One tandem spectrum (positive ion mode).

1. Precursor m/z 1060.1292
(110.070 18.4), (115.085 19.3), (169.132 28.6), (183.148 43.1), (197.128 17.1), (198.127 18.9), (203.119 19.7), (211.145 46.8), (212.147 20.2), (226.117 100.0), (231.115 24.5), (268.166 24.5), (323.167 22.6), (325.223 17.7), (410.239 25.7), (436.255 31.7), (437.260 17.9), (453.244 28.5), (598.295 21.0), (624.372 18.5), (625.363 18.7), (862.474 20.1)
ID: Not annotated. Retention time: 5.2 min.

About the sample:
Source: Homo sapiens
Acquired on: maXis
Method: positive ESI, C18 RP-UPLC, maXis Impact, 10 uL injection
Clinical group: healthy
Extract: methanol-water (4:1)
Material: breast milk
Repository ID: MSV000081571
